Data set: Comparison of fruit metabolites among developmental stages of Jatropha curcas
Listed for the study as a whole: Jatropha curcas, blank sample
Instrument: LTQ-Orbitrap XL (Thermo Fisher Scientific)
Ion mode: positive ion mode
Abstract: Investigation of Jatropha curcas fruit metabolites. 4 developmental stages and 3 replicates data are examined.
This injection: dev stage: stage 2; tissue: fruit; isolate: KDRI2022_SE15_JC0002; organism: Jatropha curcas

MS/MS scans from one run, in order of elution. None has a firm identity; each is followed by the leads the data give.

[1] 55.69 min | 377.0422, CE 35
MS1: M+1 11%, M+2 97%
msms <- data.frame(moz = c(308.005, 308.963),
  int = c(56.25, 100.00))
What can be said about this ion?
Likely inorganic or metal-containing ion. This scan alone may not settle the call. (p = 0.78)

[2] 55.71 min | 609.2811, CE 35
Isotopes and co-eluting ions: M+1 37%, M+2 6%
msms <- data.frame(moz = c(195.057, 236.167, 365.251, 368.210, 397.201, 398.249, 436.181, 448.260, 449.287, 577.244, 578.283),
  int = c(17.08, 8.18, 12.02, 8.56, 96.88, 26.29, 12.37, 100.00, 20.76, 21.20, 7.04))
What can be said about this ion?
Tentatively Reserpine, COC(=O)C1C2CC3c4[nH]c5cc(OC)ccc5c4CCN3CC2CC(OC(=O)c2cc(OC)c(OC)c(OC)c2)C1OC (C33H40N2O9, [M+H]+). This scan alone may not settle the call. (p = 0.52).
Assigned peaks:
195.057: C12H7N2O+
236.167: C14H22NO2+
398.249: C28H32NO+
Structure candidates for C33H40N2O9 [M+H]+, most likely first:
Reserpine, COC(=O)C1C2CC3c4[nH]c5cc(OC)ccc5c4CCN3CC2CC(OC(=O)c2cc(OC)c(OC)c(OC)c2)C1OC, p=52%
Methoserpidine, COC(=O)C1C2CC3c4[nH]c5ccc(OC)cc5c4CCN3CC2CC(OC(=O)c2cc(OC)c(OC)c(OC)c2)C1OC, p=6%
other, p=42%

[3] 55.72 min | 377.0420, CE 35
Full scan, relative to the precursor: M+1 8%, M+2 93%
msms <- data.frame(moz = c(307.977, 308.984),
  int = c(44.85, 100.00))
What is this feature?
Likely inorganic or metal-containing ion. This scan alone may not settle the call. (p = 0.78)

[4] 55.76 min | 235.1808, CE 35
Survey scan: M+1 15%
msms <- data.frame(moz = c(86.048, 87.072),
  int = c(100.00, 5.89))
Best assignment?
Tentative composition C14H23N2O+. (p = 0.66)

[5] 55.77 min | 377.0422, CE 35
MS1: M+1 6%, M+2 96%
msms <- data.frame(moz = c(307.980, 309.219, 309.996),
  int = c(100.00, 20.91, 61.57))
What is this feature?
Likely inorganic or metal-containing ion. This scan alone may not settle the call. (p = 0.78)

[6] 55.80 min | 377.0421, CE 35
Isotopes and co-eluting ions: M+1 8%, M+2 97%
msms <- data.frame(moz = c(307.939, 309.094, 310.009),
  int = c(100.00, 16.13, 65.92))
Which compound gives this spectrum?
Likely inorganic or metal-containing ion. This scan alone may not settle the call. (p = 0.78)

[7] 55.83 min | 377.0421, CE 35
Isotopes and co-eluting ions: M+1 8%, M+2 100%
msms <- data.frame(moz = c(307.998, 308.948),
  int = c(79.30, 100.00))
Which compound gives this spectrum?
Likely inorganic or metal-containing ion. This scan alone may not settle the call. (p = 0.78)

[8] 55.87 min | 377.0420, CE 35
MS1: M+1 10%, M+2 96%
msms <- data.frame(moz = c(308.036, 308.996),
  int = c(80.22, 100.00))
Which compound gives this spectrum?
Likely inorganic or metal-containing ion. This scan alone may not settle the call. (p = 0.78)

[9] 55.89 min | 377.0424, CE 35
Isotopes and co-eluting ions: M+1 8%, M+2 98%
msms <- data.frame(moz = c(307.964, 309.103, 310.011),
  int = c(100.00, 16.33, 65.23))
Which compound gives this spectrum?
Likely inorganic or metal-containing ion. This scan alone may not settle the call. (p = 0.78)

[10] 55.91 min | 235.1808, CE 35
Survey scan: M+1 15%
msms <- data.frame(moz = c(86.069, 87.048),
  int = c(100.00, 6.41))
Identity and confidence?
Tentative composition C14H23N2O+. Some main peaks are unassigned, so the spectrum may be mixed.

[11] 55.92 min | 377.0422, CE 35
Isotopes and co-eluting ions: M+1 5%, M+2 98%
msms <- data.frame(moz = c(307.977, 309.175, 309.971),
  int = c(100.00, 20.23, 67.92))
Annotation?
Likely inorganic or metal-containing ion. This scan alone may not settle the call. (p = 0.78)

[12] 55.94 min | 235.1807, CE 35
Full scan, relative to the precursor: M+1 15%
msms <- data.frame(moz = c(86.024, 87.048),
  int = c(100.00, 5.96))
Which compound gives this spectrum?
Tentative composition C14H23N2O+. Some main peaks are unassigned, so the spectrum may be mixed.

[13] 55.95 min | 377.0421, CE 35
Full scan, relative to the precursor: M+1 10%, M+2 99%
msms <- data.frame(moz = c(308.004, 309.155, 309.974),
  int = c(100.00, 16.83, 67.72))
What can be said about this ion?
Likely inorganic or metal-containing ion. This scan alone may not settle the call. (p = 0.78)

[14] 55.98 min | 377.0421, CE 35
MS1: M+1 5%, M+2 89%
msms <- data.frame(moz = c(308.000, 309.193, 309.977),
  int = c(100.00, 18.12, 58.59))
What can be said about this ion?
Likely inorganic or metal-containing ion. This scan alone may not settle the call. (p = 0.78)

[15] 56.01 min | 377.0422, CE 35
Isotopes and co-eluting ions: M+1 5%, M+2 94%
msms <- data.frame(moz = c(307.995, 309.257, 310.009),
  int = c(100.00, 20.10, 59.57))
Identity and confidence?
Likely inorganic or metal-containing ion. This scan alone may not settle the call. (p = 0.78)
